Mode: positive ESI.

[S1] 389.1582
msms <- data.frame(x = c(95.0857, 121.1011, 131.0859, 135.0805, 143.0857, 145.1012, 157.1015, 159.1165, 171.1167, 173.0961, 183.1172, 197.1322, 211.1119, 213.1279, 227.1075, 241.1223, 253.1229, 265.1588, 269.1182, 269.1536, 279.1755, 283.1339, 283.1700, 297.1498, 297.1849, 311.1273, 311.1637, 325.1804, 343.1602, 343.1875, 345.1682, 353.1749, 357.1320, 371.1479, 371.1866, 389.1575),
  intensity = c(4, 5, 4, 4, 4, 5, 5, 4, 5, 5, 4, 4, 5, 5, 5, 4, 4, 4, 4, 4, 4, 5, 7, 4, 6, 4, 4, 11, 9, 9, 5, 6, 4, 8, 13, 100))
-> Ion formula probably C19H26NaO7+. It comes off at 425 s.
Assigned peaks: 95.0857 = C7H11+; 121.1011 = C9H13+; 131.0859 = C10H11+; 135.0805 = C9H11O+; 143.0857 = C11H11+; 145.1012 = C11H13+; 157.1015 = C12H13+; 159.1165 = C12H15+; 171.1167 = C13H15+; 173.0961 = C12H13O+; 183.1172 = C14H15+; 197.1322 = C15H17+; 211.1119 = C15H15O+; 213.1279 = C15H17O+; 227.1075 = C15H15O2+; 241.1223 = C16H17O2+; 253.1229 = C17H17O2+; 269.1182 = C17H17O3+; 269.1536 = C18H21O2+; 283.1339 = C18H19O3+; 297.1498 = C19H21O3+; 311.1273 = C19H19O4+; 345.1682 = C18H26NaO5+; 357.1320 = C18H22NaO6+; 371.1479 = C19H24NaO6+; 389.1575 = C19H26NaO7+ (precursor)

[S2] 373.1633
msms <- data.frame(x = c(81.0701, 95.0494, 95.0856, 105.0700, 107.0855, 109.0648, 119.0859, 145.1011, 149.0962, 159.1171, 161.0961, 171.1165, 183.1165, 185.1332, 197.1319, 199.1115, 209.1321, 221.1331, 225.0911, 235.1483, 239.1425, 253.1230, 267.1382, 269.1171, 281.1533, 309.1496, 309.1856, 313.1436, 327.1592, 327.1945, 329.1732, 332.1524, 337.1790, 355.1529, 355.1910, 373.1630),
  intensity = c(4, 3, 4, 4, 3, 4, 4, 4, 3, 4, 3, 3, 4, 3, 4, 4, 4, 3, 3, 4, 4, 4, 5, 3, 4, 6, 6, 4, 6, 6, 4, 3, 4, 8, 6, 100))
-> Ion formula probably C21H25O6+. Possibly formed in the source. It comes off at 424 s.
Assigned peaks: 81.0701 = C6H9+; 95.0494 = C6H7O+; 95.0856 = C7H11+; 105.0700 = C8H9+; 107.0855 = C8H11+; 109.0648 = C7H9O+; 119.0859 = C9H11+; 145.1011 = C11H13+; 149.0962 = C10H13O+; 159.1171 = C12H15+; 161.0961 = C11H13O+; 171.1165 = C13H15+; 183.1165 = C14H15+; 185.1332 = C14H17+; 197.1319 = C15H17+; 199.1115 = C14H15O+; 209.1321 = C16H17+; 221.1331 = C17H17+; 225.0911 = C15H13O2+; 235.1483 = C18H19+; 239.1425 = C17H19O+; 253.1230 = C17H17O2+; 267.1382 = C18H19O2+; 269.1171 = C17H17O3+; 281.1533 = C19H21O2+; 309.1496 = C20H21O3+; 313.1436 = C19H21O4+; 327.1592 = C20H23O4+; 373.1630 = C21H25O6+ (precursor)

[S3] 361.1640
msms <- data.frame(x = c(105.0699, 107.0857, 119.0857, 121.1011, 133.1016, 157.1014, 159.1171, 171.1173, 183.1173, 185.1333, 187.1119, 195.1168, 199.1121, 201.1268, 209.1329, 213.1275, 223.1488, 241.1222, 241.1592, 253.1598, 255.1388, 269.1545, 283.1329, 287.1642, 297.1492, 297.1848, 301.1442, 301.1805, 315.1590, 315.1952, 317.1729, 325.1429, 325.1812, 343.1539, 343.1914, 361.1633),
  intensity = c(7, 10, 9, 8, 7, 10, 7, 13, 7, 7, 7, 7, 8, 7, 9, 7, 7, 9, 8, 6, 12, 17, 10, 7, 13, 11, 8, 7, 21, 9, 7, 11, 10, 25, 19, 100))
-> Ion C20H25O6+, likely [M+H]+ of C20H24O6; structure open. It comes off at 445 s.
Assigned peaks: 105.0699 = C8H9+; 107.0857 = C8H11+; 119.0857 = C9H11+; 121.1011 = C9H13+; 133.1016 = C10H13+; 157.1014 = C12H13+; 159.1171 = C12H15+; 171.1173 = C13H15+; 183.1173 = C14H15+; 185.1333 = C14H17+; 187.1119 = C13H15O+; 195.1168 = C15H15+; 199.1121 = C14H15O+; 201.1268 = C14H17O+; 209.1329 = C16H17+; 213.1275 = C15H17O+; 223.1488 = C17H19+; 241.1222 = C16H17O2+; 241.1592 = C17H21O+; 253.1598 = C18H21O+; 255.1388 = C17H19O2+; 269.1545 = C18H21O2+; 283.1329 = C18H19O3+; 287.1642 = C18H23O3+; 297.1492 = C19H21O3+; 301.1442 = C18H21O4+; 315.1590 = C19H23O4+; 325.1429 = C20H21O4+; 343.1539 = C20H23O5+; 361.1633 = C20H25O6+ (precursor)

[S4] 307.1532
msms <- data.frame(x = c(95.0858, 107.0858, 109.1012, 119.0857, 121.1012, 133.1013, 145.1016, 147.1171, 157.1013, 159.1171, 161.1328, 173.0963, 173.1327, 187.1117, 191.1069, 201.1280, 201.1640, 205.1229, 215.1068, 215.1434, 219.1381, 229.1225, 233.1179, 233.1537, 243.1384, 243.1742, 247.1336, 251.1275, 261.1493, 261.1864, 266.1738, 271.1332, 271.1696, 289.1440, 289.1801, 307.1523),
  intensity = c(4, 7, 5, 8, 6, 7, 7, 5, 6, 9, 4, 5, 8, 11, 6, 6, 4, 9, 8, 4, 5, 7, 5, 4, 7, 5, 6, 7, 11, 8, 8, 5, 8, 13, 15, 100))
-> Mass differences fit 2 H2O to 271.1332, C2H2O3 to 233.1537, C6H10O5 to 145.1016. Low-mass fragments fit 173.1327 C13H17+, 161.1328 C12H17+, 159.1171 C12H15+, 157.1013 C12H13+, 147.1171 C11H15+, 145.1016 C11H13+, 133.1013 C10H13+, 121.1012 C9H13+, 119.0857 C9H11+, 109.1012 C8H13+, 107.0858 C8H11+, 95.0858 C7H11+. It comes off at 443 s.

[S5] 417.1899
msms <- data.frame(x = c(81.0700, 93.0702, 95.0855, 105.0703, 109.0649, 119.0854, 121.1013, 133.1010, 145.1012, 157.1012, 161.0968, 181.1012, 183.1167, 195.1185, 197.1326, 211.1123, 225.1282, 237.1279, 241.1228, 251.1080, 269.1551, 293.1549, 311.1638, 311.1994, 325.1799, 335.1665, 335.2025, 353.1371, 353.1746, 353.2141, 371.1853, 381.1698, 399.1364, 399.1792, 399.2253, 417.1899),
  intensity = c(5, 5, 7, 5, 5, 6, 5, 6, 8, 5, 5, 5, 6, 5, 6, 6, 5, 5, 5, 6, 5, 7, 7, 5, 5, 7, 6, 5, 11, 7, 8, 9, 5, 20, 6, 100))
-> Composition C23H29O7+; not identified further. This scan alone may not settle the call. It comes off at 426 s.
Assigned peaks: 81.0700 = C6H9+; 93.0702 = C7H9+; 95.0855 = C7H11+; 105.0703 = C8H9+; 109.0649 = C7H9O+; 119.0854 = C9H11+; 121.1013 = C9H13+; 133.1010 = C10H13+; 145.1012 = C11H13+; 157.1012 = C12H13+; 161.0968 = C11H13O+; 181.1012 = C14H13+; 183.1167 = C14H15+; 197.1326 = C15H17+; 211.1123 = C15H15O+; 225.1282 = C16H17O+; 237.1279 = C17H17O+; 241.1228 = C16H17O2+; 311.1638 = C20H23O3+; 325.1799 = C21H25O3+; 353.1746 = C22H25O4+; 371.1853 = C22H27O5+; 381.1698 = C23H25O5+; 399.1792 = C23H27O6+; 417.1899 = C23H29O7+ (precursor)

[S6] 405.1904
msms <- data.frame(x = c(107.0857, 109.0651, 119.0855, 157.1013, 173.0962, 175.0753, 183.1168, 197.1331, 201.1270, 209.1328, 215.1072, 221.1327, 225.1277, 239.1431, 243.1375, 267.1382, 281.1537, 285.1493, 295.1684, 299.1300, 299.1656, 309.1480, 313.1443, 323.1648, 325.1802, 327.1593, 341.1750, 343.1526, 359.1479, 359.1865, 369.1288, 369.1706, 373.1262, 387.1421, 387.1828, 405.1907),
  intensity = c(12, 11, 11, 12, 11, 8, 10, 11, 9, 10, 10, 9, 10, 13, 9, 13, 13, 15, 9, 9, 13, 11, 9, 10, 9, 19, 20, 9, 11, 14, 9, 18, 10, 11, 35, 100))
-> Ion C22H29O7+, likely [M+H]+ of C22H28O7; structure open. It comes off at 420 s.
Assigned peaks: 107.0857 = C8H11+; 109.0651 = C7H9O+; 119.0855 = C9H11+; 157.1013 = C12H13+; 173.0962 = C12H13O+; 175.0753 = C11H11O2+; 183.1168 = C14H15+; 197.1331 = C15H17+; 201.1270 = C14H17O+; 209.1328 = C16H17+; 215.1072 = C14H15O2+; 221.1327 = C17H17+; 225.1277 = C16H17O+; 239.1431 = C17H19O+; 243.1375 = C16H19O2+; 267.1382 = C18H19O2+; 281.1537 = C19H21O2+; 285.1493 = C18H21O3+; 309.1480 = C20H21O3+; 313.1443 = C19H21O4+; 323.1648 = C21H23O3+; 325.1802 = C21H25O3+; 327.1593 = C20H23O4+; 341.1750 = C21H25O4+; 359.1865 = C21H27O5+; 369.1706 = C22H25O5+; 405.1907 = C22H29O7+ (precursor)

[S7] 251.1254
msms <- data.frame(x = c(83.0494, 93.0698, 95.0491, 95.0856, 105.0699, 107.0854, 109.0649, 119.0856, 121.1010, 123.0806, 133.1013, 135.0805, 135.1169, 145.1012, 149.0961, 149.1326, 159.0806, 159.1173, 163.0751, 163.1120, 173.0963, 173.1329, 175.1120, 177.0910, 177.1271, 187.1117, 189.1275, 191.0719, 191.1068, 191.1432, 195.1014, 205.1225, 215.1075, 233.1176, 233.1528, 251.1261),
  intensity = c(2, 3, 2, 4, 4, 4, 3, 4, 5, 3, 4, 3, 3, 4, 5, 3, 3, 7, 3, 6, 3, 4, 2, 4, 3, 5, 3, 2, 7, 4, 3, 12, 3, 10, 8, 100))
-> Ion C12H20NaO4+, likely [M+Na]+ of C12H20O4; structure open. It comes off at 424 s.
Assigned peaks: 83.0494 = C5H7O+; 93.0698 = C7H9+; 95.0491 = C6H7O+; 95.0856 = C7H11+; 105.0699 = C8H9+; 107.0854 = C8H11+; 109.0649 = C7H9O+; 119.0856 = C9H11+; 121.1010 = C9H13+; 123.0806 = C8H11O+; 133.1013 = C10H13+; 135.0805 = C9H11O+; 135.1169 = C10H15+; 145.1012 = C11H13+; 149.0961 = C10H13O+; 149.1326 = C11H17+; 159.0806 = C11H11O+; 159.1173 = C12H15+; 163.0751 = C10H11O2+; 163.1120 = C11H15O+; 173.0963 = C12H13O+; 175.1120 = C12H15O+; 177.0910 = C11H13O2+; 177.1271 = C12H17O+; 191.1068 = C12H15O2+; 195.1014 = C11H15O3+; 251.1261 = C12H20NaO4+ (precursor)

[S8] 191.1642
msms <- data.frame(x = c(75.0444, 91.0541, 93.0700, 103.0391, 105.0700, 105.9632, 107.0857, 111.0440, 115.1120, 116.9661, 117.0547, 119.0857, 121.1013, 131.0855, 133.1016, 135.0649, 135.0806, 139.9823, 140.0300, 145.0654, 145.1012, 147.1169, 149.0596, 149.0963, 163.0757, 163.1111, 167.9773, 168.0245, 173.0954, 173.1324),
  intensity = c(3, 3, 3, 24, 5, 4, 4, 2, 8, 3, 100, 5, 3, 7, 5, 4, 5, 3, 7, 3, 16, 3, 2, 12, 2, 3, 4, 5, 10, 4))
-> Ion formula probably C10H23O3+. Another ion of the same compound would help confirm this. Much of the strong signal is not assigned to this ion. It comes off at 419 s.

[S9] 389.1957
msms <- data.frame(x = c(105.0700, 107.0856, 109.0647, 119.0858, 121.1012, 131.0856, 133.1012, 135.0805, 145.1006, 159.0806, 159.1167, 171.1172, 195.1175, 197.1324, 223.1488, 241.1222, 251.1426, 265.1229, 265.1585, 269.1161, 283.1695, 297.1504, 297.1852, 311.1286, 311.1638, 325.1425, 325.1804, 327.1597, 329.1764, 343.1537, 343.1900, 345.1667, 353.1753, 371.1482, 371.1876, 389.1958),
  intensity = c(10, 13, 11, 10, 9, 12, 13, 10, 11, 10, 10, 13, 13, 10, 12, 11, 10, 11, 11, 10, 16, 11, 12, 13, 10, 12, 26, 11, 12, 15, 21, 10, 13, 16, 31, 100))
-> Ion C22H29O6+, likely [M+H]+ of C22H28O6; structure open. It comes off at 442 s.
Assigned peaks: 105.0700 = C8H9+; 107.0856 = C8H11+; 109.0647 = C7H9O+; 119.0858 = C9H11+; 121.1012 = C9H13+; 131.0856 = C10H11+; 133.1012 = C10H13+; 135.0805 = C9H11O+; 145.1006 = C11H13+; 159.0806 = C11H11O+; 159.1167 = C12H15+; 171.1172 = C13H15+; 195.1175 = C15H15+; 197.1324 = C15H17+; 223.1488 = C17H19+; 241.1222 = C16H17O2+; 251.1426 = C18H19O+; 265.1585 = C19H21O+; 283.1695 = C19H23O2+; 297.1852 = C20H25O2+; 311.1286 = C19H19O4+; 311.1638 = C20H23O3+; 325.1804 = C21H25O3+; 327.1597 = C20H23O4+; 343.1537 = C20H23O5+; 343.1900 = C21H27O4+; 353.1753 = C22H25O4+; 389.1958 = C22H29O6+ (precursor)
Structure candidates for C22H28O6 [M+H]+, most likely first: Quassin, COC1=CC(C)C2CC3OC(=O)CC4C(C)=C(OC)C(=O)C(C2(C)C1=O)C34C: 0.44; COC1=CC(C)C2CC3OC(=O)C=C4C(C)C5OCOC5C(C43C)C2(C)C1=O: 0.10; CC(C)C12OC1CC1(O)C3(C)CCC4=C(COC4=O)C3CC3OC31C2CC=O: 0.03; other: 0.43

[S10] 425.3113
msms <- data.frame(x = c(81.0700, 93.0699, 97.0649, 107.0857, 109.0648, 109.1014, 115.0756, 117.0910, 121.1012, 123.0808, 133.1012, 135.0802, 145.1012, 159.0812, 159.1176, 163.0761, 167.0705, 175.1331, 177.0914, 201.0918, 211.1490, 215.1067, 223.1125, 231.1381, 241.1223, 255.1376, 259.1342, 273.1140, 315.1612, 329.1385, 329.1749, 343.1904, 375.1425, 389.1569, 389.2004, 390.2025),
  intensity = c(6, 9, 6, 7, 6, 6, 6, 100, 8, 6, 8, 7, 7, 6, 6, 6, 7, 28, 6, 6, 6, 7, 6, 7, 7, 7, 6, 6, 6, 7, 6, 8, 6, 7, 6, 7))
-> Likely PPG (7), CC(O)COC(C)COC(C)COC(C)COC(C)COC(C)COC(C)CO (C21H44O8, [M+H]+). Likely class: Organooxygen compounds. It comes off at 427 s.
Assigned peaks: 81.0700 = C6H9+; 93.0699 = C7H9+; 97.0649 = C6H9O+; 107.0857 = C8H11+; 109.0648 = C7H9O+; 109.1014 = C8H13+; 115.0756 = C6H11O2+; 117.0910 = C6H13O2+; 121.1012 = C9H13+; 123.0808 = C8H11O+; 133.1012 = C10H13+; 135.0802 = C9H11O+; 145.1012 = C11H13+; 159.0812 = C11H11O+; 159.1176 = C12H15+; 163.0761 = C10H11O2+; 167.0705 = C9H11O3+; 175.1331 = C9H19O3+; 177.0914 = C11H13O2+; 211.1490 = C16H19+; 231.1381 = C15H19O2+
Structure candidates for C21H44O8 [M+H]+, most likely first: PPG (7), CC(O)COC(C)COC(C)COC(C)COC(C)COC(C)COC(C)CO: 0.79; other: 0.21

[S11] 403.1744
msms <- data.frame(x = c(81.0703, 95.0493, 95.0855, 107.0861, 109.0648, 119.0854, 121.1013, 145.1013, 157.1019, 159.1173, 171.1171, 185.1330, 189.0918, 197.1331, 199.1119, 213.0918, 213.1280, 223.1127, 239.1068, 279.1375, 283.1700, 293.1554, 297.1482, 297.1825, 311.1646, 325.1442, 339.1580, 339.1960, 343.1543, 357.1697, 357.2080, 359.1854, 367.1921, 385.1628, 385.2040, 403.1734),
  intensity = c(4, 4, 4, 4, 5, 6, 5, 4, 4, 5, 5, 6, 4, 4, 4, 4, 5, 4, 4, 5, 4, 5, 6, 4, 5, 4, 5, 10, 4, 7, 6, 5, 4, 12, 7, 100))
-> Ion formula probably C22H27O7+. This scan alone may not settle the call. It comes off at 426 s.
Assigned peaks: 81.0703 = C6H9+; 95.0493 = C6H7O+; 95.0855 = C7H11+; 107.0861 = C8H11+; 109.0648 = C7H9O+; 119.0854 = C9H11+; 121.1013 = C9H13+; 145.1013 = C11H13+; 157.1019 = C12H13+; 159.1173 = C12H15+; 171.1171 = C13H15+; 185.1330 = C14H17+; 189.0918 = C12H13O2+; 197.1331 = C15H17+; 199.1119 = C14H15O+; 213.0918 = C14H13O2+; 213.1280 = C15H17O+; 223.1127 = C16H15O+; 239.1068 = C16H15O2+; 279.1375 = C19H19O2+; 283.1700 = C19H23O2+; 297.1482 = C19H21O3+; 311.1646 = C20H23O3+; 325.1442 = C20H21O4+; 343.1543 = C20H23O5+; 357.1697 = C21H25O5+; 359.1854 = C21H27O5+; 403.1734 = C22H27O7+ (precursor)

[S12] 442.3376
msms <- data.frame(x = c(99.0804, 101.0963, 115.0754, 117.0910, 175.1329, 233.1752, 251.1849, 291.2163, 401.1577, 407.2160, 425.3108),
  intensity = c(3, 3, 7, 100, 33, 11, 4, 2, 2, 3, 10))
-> Likely PPG (7), CC(O)COC(C)COC(C)COC(C)COC(C)COC(C)COC(C)CO (C21H44O8, [M+NH4]+). It comes off at 424 s.
Assigned peaks: 115.0754 = C6H11O2+; 117.0910 = C6H13O2+; 175.1329 = C9H19O3+; 233.1752 = C12H25O4+; 251.1849 = C12H27O5+; 425.3108 = C21H45O8+
Structure candidates for C21H44O8 [M+NH4]+, most likely first: PPG (7), CC(O)COC(C)COC(C)COC(C)COC(C)COC(C)COC(C)CO: 0.75; CC(O)COCC(C)OCC(C)OCC(C)OCC(C)OCC(C)OCC(C)O: 0.04; other: 0.21

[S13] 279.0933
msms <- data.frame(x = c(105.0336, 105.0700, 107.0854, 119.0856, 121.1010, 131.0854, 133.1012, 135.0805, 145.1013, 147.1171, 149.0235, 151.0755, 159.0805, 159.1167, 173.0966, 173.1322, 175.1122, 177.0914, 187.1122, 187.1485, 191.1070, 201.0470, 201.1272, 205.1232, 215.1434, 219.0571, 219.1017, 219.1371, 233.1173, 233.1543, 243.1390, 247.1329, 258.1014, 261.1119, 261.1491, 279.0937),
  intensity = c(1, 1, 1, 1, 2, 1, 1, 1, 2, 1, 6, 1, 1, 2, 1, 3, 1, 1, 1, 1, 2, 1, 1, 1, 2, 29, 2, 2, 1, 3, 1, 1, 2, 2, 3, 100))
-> Composition C18H16OP+; not identified further. It comes off at 445 s.

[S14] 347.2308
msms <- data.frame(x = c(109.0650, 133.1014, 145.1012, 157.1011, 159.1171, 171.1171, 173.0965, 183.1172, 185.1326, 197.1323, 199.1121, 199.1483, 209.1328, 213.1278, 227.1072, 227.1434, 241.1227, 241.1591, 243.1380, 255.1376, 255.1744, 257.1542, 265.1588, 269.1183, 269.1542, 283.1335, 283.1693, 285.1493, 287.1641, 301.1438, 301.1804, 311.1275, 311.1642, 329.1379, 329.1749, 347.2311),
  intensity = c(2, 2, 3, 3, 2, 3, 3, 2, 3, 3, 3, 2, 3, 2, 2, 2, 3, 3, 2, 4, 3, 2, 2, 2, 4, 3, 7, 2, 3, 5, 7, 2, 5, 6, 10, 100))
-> Low-mass fragments fit 145.1012 C11H13+, 133.1014 C10H13+, 109.0650 C7H9O+. It comes off at 420 s.

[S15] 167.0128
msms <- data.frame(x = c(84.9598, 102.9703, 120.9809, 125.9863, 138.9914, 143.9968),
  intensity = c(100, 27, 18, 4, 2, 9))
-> Likely inorganic or metal-containing ion. It comes off at 441 s.

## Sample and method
Source given for the study: environmental samples
Mass spectrometer: Q Exactive
Material: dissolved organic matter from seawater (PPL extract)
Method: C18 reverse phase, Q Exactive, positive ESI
Extract: solid phase extraction (PPL), methanol
Dataset: Lab ETNP 2017 and 2018
